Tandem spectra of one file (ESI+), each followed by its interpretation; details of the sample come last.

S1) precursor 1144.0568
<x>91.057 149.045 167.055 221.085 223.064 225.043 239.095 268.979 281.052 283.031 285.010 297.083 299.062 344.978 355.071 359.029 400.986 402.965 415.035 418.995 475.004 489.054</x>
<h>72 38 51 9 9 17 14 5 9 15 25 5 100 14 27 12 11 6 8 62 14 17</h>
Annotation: Reads as siloxane background ion. Confidence 0.95. Retention 7.6 min.

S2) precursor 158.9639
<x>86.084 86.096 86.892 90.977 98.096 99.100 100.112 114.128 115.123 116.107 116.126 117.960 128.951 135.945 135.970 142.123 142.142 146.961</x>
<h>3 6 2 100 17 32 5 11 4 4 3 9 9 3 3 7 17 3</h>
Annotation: Reads as inorganic or metal-containing ion. Confidence 0.80. Retention 8.1 min.

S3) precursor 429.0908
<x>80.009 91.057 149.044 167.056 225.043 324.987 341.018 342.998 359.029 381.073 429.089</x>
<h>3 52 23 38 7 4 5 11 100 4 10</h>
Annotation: Reads as siloxane background ion. Confidence 0.95. Retention 6.2 min.

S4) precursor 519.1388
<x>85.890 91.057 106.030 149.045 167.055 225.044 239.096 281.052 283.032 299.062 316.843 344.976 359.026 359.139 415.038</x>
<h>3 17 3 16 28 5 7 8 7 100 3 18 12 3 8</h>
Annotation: Reads as siloxane background ion. Confidence 0.95. Retention 7.1 min.

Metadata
Instrument: Q Exactive
Study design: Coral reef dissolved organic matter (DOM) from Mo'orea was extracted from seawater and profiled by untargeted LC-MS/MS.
Method: Q Exactive LC-MS/MS, PPL extract
Run type: blank
Project: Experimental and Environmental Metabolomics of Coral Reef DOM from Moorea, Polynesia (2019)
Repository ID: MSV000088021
